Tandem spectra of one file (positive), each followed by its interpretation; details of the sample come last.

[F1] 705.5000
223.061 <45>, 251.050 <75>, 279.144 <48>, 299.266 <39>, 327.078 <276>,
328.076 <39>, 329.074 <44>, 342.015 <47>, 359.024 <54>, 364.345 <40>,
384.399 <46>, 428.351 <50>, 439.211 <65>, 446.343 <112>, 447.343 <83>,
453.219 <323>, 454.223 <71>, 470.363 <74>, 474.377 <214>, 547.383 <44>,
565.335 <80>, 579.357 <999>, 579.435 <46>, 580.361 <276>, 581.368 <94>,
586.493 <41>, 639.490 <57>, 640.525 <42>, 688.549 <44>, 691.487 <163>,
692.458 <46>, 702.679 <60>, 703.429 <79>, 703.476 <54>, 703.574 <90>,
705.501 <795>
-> Ion formula probably C45H70O4P+. tR 666 s.
Peak formulas, by exact mass: m/z 327.078 C18H16O4P+ | m/z 453.219 C27H34O4P+ | m/z 579.357 C36H52O4P+ | m/z 639.490 C41H68O3P+ (C4H2O lost) | m/z 691.487 C44H68O4P+ (CH2 lost) | m/z 705.501 C45H70O4P+ precursor
Ranked candidates for C45H69O4P [M+H]+: 18% tris(2-nonylphenyl) phosphate, CCCCCCCCCc1ccccc1OP(=O)(Oc1ccccc1CCCCCCCCC)Oc1ccccc1CCCCCCCCC | 82% none of these

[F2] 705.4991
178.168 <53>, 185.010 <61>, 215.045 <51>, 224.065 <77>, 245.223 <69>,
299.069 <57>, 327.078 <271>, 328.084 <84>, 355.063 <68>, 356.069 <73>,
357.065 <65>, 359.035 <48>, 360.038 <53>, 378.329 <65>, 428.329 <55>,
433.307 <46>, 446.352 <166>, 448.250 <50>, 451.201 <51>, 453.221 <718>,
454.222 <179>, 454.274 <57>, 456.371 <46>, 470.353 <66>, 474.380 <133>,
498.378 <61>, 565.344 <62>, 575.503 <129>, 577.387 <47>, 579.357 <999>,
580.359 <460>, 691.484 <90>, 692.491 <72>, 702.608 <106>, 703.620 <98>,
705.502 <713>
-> Ion formula probably C45H70O4P+. A better scan would help confirm this. tR 667 s.

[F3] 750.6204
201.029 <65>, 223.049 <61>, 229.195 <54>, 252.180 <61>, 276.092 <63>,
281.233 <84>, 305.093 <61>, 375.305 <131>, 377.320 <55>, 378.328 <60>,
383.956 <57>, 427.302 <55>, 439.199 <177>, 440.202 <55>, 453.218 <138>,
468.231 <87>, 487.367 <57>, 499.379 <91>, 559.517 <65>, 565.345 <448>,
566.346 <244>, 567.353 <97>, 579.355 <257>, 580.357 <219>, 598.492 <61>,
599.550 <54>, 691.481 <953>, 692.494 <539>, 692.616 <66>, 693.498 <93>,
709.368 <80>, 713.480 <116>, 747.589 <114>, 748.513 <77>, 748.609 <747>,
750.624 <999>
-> Ion formula probably C45H84NO7+. A better scan would help confirm this. Some main peaks are unassigned, so the spectrum may be mixed. tR 647 s.

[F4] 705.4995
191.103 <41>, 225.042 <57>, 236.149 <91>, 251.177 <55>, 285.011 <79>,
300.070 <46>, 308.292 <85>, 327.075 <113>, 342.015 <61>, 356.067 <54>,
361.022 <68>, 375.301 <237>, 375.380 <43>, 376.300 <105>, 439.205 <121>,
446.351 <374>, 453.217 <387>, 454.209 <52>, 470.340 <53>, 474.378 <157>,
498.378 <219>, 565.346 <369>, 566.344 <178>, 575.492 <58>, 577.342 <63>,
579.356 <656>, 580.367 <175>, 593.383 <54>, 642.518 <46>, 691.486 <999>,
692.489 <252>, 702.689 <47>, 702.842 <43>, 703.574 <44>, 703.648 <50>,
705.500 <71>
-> Ion formula probably C45H70O4P+. A better scan would help confirm this. tR 652 s.
Peak formulas, by exact mass: m/z 251.177 C12H28O3P+ | m/z 375.301 C21H44O3P+ | m/z 453.217 C27H34O4P+ | m/z 565.346 C35H50O4P+ | m/z 577.342 C36H50O4P+ | m/z 580.367 C36H53O4P+• | m/z 691.486 C44H68O4P+ (CH2 lost) | m/z 705.500 C45H70O4P+ precursor
Ranked candidates for C45H69O4P [M+H]+: 15% tris(2-nonylphenyl) phosphate, CCCCCCCCCc1ccccc1OP(=O)(Oc1ccccc1CCCCCCCCC)Oc1ccccc1CCCCCCCCC | 4% tris(4-nonylphenyl) phosphate, CCCCCCCCCc1ccc(OP(=O)(Oc2ccc(CCCCCCCCC)cc2)Oc2ccc(CCCCCCCCC)cc2)cc1 | 81% none of these

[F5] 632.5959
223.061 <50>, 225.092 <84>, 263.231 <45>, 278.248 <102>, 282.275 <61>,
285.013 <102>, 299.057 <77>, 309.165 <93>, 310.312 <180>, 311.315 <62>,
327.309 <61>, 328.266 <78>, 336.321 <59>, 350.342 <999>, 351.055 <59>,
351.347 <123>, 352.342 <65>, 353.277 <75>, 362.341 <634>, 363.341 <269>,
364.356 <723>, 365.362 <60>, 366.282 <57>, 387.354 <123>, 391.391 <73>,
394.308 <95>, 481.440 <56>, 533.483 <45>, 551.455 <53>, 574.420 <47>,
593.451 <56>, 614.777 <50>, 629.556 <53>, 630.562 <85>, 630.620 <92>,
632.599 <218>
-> A weak lead: Cer 41:3;O2, C41H77NO3, [M+H]+. tR 650 s.
Peak formulas, by exact mass: m/z 278.248 C18H32NO+ | m/z 350.342 C23H44NO+ | m/z 362.341 C24H44NO+ | m/z 364.356 C24H46NO+ | m/z 632.599 C41H78NO3+ precursor

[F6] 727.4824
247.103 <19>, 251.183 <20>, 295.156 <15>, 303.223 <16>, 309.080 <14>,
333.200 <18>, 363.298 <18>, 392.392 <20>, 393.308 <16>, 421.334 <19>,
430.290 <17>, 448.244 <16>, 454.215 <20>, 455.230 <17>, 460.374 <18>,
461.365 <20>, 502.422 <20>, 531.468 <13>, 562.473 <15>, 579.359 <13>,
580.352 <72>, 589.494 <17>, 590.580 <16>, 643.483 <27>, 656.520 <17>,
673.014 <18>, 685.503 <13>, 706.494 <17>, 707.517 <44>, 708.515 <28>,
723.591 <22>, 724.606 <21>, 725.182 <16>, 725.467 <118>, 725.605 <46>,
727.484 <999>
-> Ion formula probably C45H69NaO4P+. Another ion of the same compound would help confirm this. tR 660 s.

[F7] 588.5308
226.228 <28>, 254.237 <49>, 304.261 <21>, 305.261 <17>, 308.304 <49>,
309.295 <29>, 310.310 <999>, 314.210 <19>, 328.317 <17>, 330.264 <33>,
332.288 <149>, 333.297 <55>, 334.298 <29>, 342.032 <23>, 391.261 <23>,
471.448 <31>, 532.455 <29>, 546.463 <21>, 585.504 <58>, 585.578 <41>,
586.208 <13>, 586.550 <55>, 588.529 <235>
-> Ion C36H71NNaO3+, likely [M+Na]+ of C36H71NO3; structure open. Another ion of the same compound would help confirm this. tR 664 s.
Peak formulas, by exact mass: m/z 310.310 C20H40NO+ | m/z 588.529 C36H71NNaO3+ precursor

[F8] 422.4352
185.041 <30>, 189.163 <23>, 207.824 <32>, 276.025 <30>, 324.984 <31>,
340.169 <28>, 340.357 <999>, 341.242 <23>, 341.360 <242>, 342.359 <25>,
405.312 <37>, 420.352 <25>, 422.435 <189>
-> Ion formula probably C28H56NO+. A better scan would help confirm this. tR 649 s.
Peak formulas, by exact mass: m/z 340.357 C22H46NO+ (C6H10 lost) | m/z 422.435 C28H56NO+ precursor
Ranked candidates for C28H55NO [M+H]+: 31% N-cyclohexyldocosanamide, CCCCCCCCCCCCCCCCCCCCCC(=O)NC1CCCCC1 | 69% none of these

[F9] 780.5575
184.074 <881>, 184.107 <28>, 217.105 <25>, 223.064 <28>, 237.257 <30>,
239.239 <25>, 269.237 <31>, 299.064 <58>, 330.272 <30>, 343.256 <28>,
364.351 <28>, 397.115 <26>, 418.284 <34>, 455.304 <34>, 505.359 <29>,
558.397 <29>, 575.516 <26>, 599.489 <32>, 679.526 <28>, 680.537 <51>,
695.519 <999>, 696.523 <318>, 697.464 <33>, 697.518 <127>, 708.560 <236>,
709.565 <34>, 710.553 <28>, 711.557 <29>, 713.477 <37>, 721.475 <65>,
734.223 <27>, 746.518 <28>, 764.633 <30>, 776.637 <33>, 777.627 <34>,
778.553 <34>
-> Ion formula probably C44H79NO8P+. A better scan would help confirm this. tR 662 s.

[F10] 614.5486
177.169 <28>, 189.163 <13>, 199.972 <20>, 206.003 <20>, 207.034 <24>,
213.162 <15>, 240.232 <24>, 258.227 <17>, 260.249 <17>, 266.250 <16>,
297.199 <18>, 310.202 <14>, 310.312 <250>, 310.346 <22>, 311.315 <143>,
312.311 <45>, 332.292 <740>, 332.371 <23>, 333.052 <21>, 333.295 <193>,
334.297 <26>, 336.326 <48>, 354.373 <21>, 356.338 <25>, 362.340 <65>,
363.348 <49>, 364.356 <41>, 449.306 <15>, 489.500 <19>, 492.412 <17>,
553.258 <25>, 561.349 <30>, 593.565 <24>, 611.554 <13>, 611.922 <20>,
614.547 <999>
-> Ion formula probably C38H73NNaO3+. Another ion of the same compound would help confirm this. tR 647 s.
Peak formulas, by exact mass: m/z 332.292 C20H39NNaO+ | m/z 336.326 C22H42NO+ | m/z 614.547 C38H73NNaO3+ precursor

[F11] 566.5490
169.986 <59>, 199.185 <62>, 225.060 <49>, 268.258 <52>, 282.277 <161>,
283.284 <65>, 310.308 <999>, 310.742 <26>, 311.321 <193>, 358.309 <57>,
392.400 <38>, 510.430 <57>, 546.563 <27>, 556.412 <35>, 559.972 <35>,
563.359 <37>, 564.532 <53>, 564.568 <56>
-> Ion formula probably C36H72NO3+. tR 664 s.

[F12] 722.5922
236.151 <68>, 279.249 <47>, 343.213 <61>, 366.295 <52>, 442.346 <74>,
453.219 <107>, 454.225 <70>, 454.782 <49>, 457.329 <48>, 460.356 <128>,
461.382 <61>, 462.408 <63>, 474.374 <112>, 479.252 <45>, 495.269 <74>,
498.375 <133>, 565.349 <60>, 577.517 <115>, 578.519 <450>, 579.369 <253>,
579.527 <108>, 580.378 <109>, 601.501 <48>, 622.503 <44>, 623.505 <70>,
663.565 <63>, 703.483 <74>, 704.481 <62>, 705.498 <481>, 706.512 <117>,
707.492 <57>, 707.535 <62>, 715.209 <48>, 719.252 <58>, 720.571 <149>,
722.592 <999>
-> Ion formula probably C43H80NO7+. A better scan would help confirm this. tR 646 s.

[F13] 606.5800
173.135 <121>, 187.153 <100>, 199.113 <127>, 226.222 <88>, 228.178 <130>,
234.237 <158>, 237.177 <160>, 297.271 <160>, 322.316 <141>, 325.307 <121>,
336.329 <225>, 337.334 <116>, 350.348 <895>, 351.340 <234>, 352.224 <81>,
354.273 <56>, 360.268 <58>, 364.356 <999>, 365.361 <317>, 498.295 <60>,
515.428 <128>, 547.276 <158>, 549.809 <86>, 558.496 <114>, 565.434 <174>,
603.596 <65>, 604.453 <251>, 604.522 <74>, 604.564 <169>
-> Ion formula probably C39H76NO3+. A better scan would help confirm this. Some main peaks are unassigned, so the spectrum may be mixed. tR 659 s.

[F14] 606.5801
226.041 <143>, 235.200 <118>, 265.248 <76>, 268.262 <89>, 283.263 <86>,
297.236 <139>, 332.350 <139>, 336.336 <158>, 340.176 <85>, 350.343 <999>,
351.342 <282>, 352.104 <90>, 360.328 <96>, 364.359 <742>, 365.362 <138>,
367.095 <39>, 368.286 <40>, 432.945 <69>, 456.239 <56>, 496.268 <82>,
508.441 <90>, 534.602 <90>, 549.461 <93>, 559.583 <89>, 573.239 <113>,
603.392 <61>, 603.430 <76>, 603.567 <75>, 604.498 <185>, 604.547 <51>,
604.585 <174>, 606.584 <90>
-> Ion formula probably C39H76NO3+. tR 657 s.

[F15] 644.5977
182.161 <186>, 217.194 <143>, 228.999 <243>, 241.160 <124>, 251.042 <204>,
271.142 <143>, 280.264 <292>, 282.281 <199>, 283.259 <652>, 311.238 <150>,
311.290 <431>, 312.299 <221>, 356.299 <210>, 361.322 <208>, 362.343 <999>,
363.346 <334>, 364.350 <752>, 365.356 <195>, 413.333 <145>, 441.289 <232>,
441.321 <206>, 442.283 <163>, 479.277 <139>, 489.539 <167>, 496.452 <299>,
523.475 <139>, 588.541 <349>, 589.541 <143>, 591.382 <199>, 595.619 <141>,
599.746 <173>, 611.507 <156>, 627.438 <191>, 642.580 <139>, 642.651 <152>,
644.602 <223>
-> Ion formula probably C42H78NO3+. Some main peaks are unassigned, so the spectrum may be mixed. tR 652 s.

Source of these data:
MS platform: maXis
Sample metadata: method: C18 reversed phase, ESI, maXis Q-TOF; run type: blank
Title: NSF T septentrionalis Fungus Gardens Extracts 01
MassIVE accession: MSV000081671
